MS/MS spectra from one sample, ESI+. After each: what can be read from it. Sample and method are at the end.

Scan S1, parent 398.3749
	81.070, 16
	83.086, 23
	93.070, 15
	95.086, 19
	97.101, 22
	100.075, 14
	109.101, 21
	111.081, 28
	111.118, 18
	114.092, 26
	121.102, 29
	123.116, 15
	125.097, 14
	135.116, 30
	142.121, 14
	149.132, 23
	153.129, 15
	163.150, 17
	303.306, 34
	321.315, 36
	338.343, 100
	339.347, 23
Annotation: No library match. Formula candidates: C23H48N3O2+, score 0.28. Small ions: 125.097 C8H13O+, 121.102 C9H13+, 114.092 C6H12NO+, 111.081 C7H11O+, 109.101 C8H13+, 97.101 C7H13+, 95.086 C7H11+, 93.070 C7H9+, 83.086 C6H11+, 81.070 C6H9+. Retention time: 9.1 min.

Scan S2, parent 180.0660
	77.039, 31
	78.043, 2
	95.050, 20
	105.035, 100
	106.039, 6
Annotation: The ion is C9H10NO3+. This ion alone may not settle the call. Retention time: 1.4 min.

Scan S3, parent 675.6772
	100.078, 5
	109.101, 4 (C8H13+)
	111.083, 4
	111.117, 5 (C8H15+)
	114.093, 6
	123.042, 4
	123.116, 5
	137.135, 5
	142.122, 6 (C8H16NO+)
	149.135, 5
	226.218, 4 (C14H28NO+)
	282.280, 6 (C18H36NO+)
	303.305, 21 (C22H39+)
	304.306, 6
	321.316, 26 (C22H41O+)
	322.316, 7
	337.109, 6
	338.342, 100 (C22H44NO+)
	339.149, 4
	339.346, 20
	340.353, 6
	673.486, 4
Annotation: The ion is C44H87N2O2+. This scan alone may not settle the call. Estimated probability 0.95. Retention time: 9.1 min.

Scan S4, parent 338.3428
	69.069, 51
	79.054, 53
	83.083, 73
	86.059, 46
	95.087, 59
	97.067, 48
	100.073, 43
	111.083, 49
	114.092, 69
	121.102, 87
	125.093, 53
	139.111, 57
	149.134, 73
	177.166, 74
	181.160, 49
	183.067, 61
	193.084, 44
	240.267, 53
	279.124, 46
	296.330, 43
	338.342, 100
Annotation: A weak lead: FA 22:1 amide, C22H43NO, [M+H]+. Retention time: 9.7 min.

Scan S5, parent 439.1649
	124.076, 2
	151.087, 2
	169.053, 3
	178.076, 2
	179.076, 1
	180.081, 9 (C13H10N+)
	181.084, 1
	187.065, 1
	190.065, 3
	191.072, 1
	192.080, 11 (C14H10N+)
	193.083, 2
	205.076, 2
	206.085, 7
	207.092, 100 (C14H11N2+)
	208.095, 15
	235.099, 7 (C14H11N4+)
	258.104, 2
	322.135, 1
	339.160, 1
	375.138, 2
	377.132, 1
Annotation: Tentatively CC(O)CCc1nc(Cl)c(CO)n1Cc1ccc(-c2ccccc2-c2nn[nH]n2)cc1 or a related isomer (C22H23ClN6O2, [M+H]+). Estimated probability 0.52. Retention time: 3.9 min.
Ranked candidates for C22H23ClN6O2 [M+H]+: CC(O)CCc1nc(Cl)c(CO)n1Cc1ccc(-c2ccccc2-c2nn[nH]n2)cc1: 0.41; CCCC(O)c1nc(Cl)c(CO)n1Cc1ccc(-c2ccccc2-c2nn[nH]n2)cc1: 0.06; none of these: 0.53

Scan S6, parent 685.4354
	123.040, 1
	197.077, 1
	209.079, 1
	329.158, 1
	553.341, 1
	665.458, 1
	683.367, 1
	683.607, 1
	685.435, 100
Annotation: Ion formula probably C42H63NaO4P+. This ion alone may not settle the call. Retention time: 10.9 min.

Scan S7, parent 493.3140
	121.065, 5 (C8H9O+)
	123.041, 7
	137.058, 5 (C6H10NaO2+)
	181.085, 4 (C8H14NaO3+)
	193.083, 4 (C9H14NaO3+)
	209.080, 7 (C9H14NaO4+)
	223.094, 6 (C10H16NaO4+)
	237.109, 4
	251.123, 4
	321.132, 4 (C15H22NaO6+)
	325.160, 4
	490.278, 6
	491.321, 9
	493.314, 100 (C26H46NaO7+ precursor)
Annotation: Ion formula probably C26H46NaO7+. This scan alone may not settle the call. Estimated probability 0.63. Retention time: 12.0 min.

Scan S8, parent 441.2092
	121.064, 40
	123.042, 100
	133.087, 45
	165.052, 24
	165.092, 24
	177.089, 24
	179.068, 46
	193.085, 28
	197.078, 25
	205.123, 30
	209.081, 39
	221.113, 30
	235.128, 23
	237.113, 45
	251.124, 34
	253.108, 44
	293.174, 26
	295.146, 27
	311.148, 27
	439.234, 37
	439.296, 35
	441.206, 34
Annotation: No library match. No formula scored well. Small ions: 165.092 C10H13O2+, 133.087 C6H13O3+. Often a marker: 133.087 (polyethylene glycol unit); isomers are possible. Retention time: 10.7 min.

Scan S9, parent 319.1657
	85.029, 14 (C4H5O2+)
	130.065, 100 (C9H8N+)
	131.068, 16
	176.067, 5
	260.091, 4
	319.164, 8 (C17H23N2O4+ precursor)
Annotation: Tentatively C[N+](C)(C)CC(CC(=O)[O-])OC(=O)Cc1c[nH]c2ccccc12 (C17H22N2O4, [M+H]+). Likely class: Indoles and derivatives. Estimated probability 0.64. Retention time: 2.8 min.
Ranked candidates for C17H22N2O4 [M+H]+: C[N+](C)(C)CC(CC(=O)[O-])OC(=O)Cc1c[nH]c2ccccc12: 0.64; none of these: 0.36

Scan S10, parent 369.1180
	90.046, 3
	117.034, 7 (C8H5O+)
	134.037, 3
	136.077, 5
	145.028, 17 (C9H5O2+)
	149.060, 13 (C9H9O2+)
	150.064, 4
	155.073, 4
	163.037, 15
	177.055, 100 (C10H9O3+)
	178.058, 15
	195.066, 6 (C10H11O4+)
Annotation: Tentatively 3-O-Feruloylquinic acid, COc1cc(C=CC(=O)OC2CC(O)(C(=O)O)CC(O)C2O)ccc1O (C17H20O9, [M+H]+). Likely class: Organooxygen compounds. Estimated probability 0.67. Retention time: 3.0 min.
Ranked candidates for C17H20O9 [M+H]+: 3-O-Feruloylquinic acid, COc1cc(C=CC(=O)OC2CC(O)(C(=O)O)CC(O)C2O)ccc1O: 0.67; COc1ccc(C=CC(=O)OC2CC(O)(C(=O)O)CC(O)C2O)cc1O: 0.08; 4-Feruloylquinic acid, COc1cc(C=CC(=O)OC2C(O)CC(O)(C(=O)O)CC2O)ccc1O: 0.04; none of these: 0.21

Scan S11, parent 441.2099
	121.064, 31 (C6H10NaO+)
	123.043, 100 (C5H8NaO2+)
	137.055, 33
	153.056, 28
	177.090, 51 (C9H14NaO2+)
	179.067, 29 (C8H12NaO3+)
	181.083, 47
	183.064, 33 (C7H12NaO4+)
	209.080, 36 (C9H14NaO4+)
	223.092, 36
	237.111, 72 (C11H18NaO4+)
	239.148, 30
	251.090, 26 (C11H16NaO5+)
	251.123, 41
	255.120, 34 (C11H20NaO5+)
	265.098, 28
	293.132, 24
	295.149, 39
	439.201, 46
Annotation: C20H34NaO9+; most likely C20H34O9 as [M+Na]+. No structure assigned. This scan alone may not settle the call. Estimated probability 0.81. Retention time: 11.4 min.

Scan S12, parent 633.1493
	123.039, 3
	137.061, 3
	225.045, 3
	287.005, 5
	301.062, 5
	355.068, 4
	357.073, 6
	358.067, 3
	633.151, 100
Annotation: Reads as siloxane background ion. This scan alone may not settle the call. Estimated probability 0.93. Retention time: 8.8 min.

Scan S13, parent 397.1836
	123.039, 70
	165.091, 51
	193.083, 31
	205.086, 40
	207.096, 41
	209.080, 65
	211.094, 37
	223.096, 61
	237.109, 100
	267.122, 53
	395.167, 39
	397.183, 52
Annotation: Ion formula probably C18H30NaO8+. This scan alone may not settle the call. Retention time: 11.0 min.

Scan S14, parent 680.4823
	123.041, 5
	209.079, 6
	223.091, 4
	253.105, 7
	255.122, 3
	335.187, 4
	391.208, 4
	439.203, 19 (C26H32O4P+)
	440.200, 4
	495.266, 100 (C30H40O4P+)
	496.270, 30
	551.327, 92
	552.333, 37
	553.357, 3
	607.393, 60 (C38H56O4P+ loss of C4H11N)
	608.395, 35
	609.394, 8
	663.458, 47 (C42H64O4P+ loss of NH3)
	664.458, 26
	665.463, 4
	677.483, 8
	678.500, 4
Annotation: Likely Tris(2,4-di-tert-butylphenyl)phosphate, CC(C)(C)c1ccc(OP(=O)(Oc2ccc(C(C)(C)C)cc2C(C)(C)C)Oc2ccc(C(C)(C)C)cc2C(C)(C)C)c(C(C)(C)C)c1 (C42H63O4P, [M+NH4]+). Estimated probability 0.80. Retention time: 10.9 min.
Ranked candidates for C42H63O4P [M+NH4]+: Tris(2,4-di-tert-butylphenyl)phosphate, CC(C)(C)c1ccc(OP(=O)(Oc2ccc(C(C)(C)C)cc2C(C)(C)C)Oc2ccc(C(C)(C)C)cc2C(C)(C)C)c(C(C)(C)C)c1: 0.80; none of these: 0.20

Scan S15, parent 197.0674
	65.040, 3
	69.046, 5 (C3H5N2+)
	71.026, 3
	91.057, 2
	93.034, 9
	94.039, 2
	97.028, 4
	107.045, 2
	111.044, 8
	112.051, 8 (C4H6N3O+ loss of C3H3NO2)
	121.030, 48
	122.035, 4
	125.060, 2
	140.046, 100 (C5H6N3O2+ loss of C2H3NO)
	141.049, 5
	143.032, 3
	153.056, 2
	166.027, 2
	182.045, 10 (C6H6N4O3+•)
	197.068, 17 (C7H9N4O3+ precursor)
Annotation: Tentatively 1,7-dimethyluric acid, Cn1c(=O)[nH]c2[nH]c(=O)n(C)c2c1=O (C7H8N4O3, [M+H]+). Likely class: Imidazopyrimidines. Estimated probability 0.63. Retention time: 0.8 min.
Ranked candidates for C7H8N4O3 [M+H]+: 1,7-dimethyluric acid, Cn1c(=O)[nH]c2[nH]c(=O)n(C)c2c1=O: 0.63; 1,3-dimethyluric acid, Cn1c(=O)c2[nH]c(=O)[nH]c2n(C)c1=O: 0.04; none of these: 0.33

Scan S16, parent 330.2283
	85.028, 13 (C4H5O2+)
	109.102, 100 (C8H13+)
	110.107, 6
	121.104, 5
	127.111, 26 (C8H15O+)
	128.115, 7
	144.101, 9 (C7H14NO2+)
	147.080, 8 (C10H11O+)
	149.062, 9
	187.115, 6
	253.153, 8
	271.158, 6
	330.227, 42 (C17H32NO5+ precursor)
Annotation: The ion is C17H32NO5+. This scan alone may not settle the call. Estimated probability 0.94. Retention time: 3.8 min.

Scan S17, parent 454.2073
	86.097, 23 (C5H12N+)
	141.020, 4
	149.062, 3
	168.137, 5
	178.075, 3
	180.083, 4
	190.068, 3
	194.077, 3
	205.079, 5
	206.080, 3
	207.094, 20
	208.078, 6
	223.089, 26
	224.092, 5
	235.098, 7 (C13H15O4+)
	251.097, 4
	260.164, 3
	278.176, 100 (C16H24NO3+)
	279.179, 15
	347.105, 3
	355.159, 4
	376.125, 4
Annotation: C22H32NO9+; most likely C22H31NO9 as [M+H]+. No structure assigned. This scan alone may not settle the call. Estimated probability 0.87. Retention time: 3.8 min.
Ranked candidates for C22H31NO9 [M+H]+: O=C(O)C1OC(Oc2cc(CCCCC(=O)N3CCCCC3)ccc2O)C(O)C(O)C1O (in silico): 0.07; O=C(O)C1OC(Oc2ccc(CCCCC(=O)N3CCCCC3)cc2O)C(O)C(O)C1O (in silico): 0.06; none of these: 0.87

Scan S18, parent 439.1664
	169.054, 6 (C8H10ClN2+)
	171.051, 2
	178.078, 3
	180.081, 13 (C13H10N+)
	190.066, 6 (C14H8N+)
	191.072, 2
	192.081, 14 (C14H10N+)
	205.076, 3
	206.085, 9
	207.092, 100 (C14H11N2+)
	208.096, 15
	235.099, 15 (C14H11N4+)
	236.101, 2
	258.103, 5 (C17H12N3+)
	322.134, 3
	339.161, 7 (C22H19N4+)
	340.163, 2
	346.099, 3
	360.126, 4
	375.139, 8
	376.143, 2
	377.135, 2
Annotation: Tentatively CC(O)CCc1nc(Cl)c(CO)n1Cc1ccc(-c2ccccc2-c2nn[nH]n2)cc1 or a related isomer (C22H23ClN6O2, [M+H]+). Estimated probability 0.52. Retention time: 4.3 min.
Ranked candidates for C22H23ClN6O2 [M+H]+: CC(O)CCc1nc(Cl)c(CO)n1Cc1ccc(-c2ccccc2-c2nn[nH]n2)cc1: 0.41; CCCC(O)c1nc(Cl)c(CO)n1Cc1ccc(-c2ccccc2-c2nn[nH]n2)cc1: 0.06; none of these: 0.53

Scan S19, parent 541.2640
	113.024, 6 (C5H5O3+)
	141.018, 7 (C6H5O4+)
	147.118, 7 (C11H15+)
	149.133, 18 (C11H17+)
	225.166, 9
	243.174, 12
	251.180, 9 (C19H23+)
	253.193, 10
	265.195, 7
	269.192, 16 (C19H25O+)
	271.205, 14
	281.194, 9
	283.208, 7
	287.201, 10 (C19H27O2+)
	293.189, 15
	299.202, 14 (C20H27O2+)
	311.201, 35 (C21H27O2+)
	329.212, 100 (C21H29O3+)
	330.215, 30
	347.223, 87 (C21H31O4+)
	348.228, 20
	365.230, 8
Annotation: Tentatively CC12CCC(OC3OC(C(=O)O)C(O)C(O)C3O)CC1CCC1C2C(=O)CC2(C)C1CCC2(O)C(=O)CO or a related isomer (C27H40O11, [M+H]+). Likely class: Steroids and steroid derivatives. Estimated probability 0.52. Retention time: 4.0 min.
Ranked candidates for C27H40O11 [M+H]+: CC12CCC(OC3OC(C(=O)O)C(O)C(O)C3O)CC1CCC1C2C(=O)CC2(C)C1CCC2(O)C(=O)CO: 0.33; CC12CCC(O)CC1CCC1C2C(=O)CC2(C)C1CCC2(O)C(=O)COC1OC(C(=O)O)C(O)C(O)C1O: 0.23; none of these: 0.44

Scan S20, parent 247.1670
	83.060, 4
	107.067, 4
	124.087, 100 (C6H10N3+)
	125.086, 5
	148.087, 11 (C8H10N3+ loss of C4H9N3)
	165.112, 11
	189.115, 4
Annotation: Ion formula probably C12H19N6+. Estimated probability 0.74. Retention time: 12.1 min.

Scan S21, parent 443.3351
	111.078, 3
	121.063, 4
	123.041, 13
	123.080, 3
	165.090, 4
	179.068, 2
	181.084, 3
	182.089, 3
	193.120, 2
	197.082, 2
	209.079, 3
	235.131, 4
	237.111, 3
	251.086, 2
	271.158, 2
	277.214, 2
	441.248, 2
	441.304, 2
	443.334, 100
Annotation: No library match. Formula candidates: C23H48NaO6+, score 0.08. Retention time: 10.3 min.

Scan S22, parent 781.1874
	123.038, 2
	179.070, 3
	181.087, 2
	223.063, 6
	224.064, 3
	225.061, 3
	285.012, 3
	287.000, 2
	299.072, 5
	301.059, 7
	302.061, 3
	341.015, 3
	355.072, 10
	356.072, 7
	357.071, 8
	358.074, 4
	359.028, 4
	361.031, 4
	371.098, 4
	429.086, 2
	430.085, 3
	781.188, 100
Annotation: Reads as siloxane background ion. This scan alone may not settle the call. Estimated probability 0.93. Retention time: 9.7 min.

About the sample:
Sample origin: Homo sapiens
Instrument: maXis
Material: urine
Treatment: storage in freezer for 1 month
Project: Urine Storage Study 5.16.22
Repository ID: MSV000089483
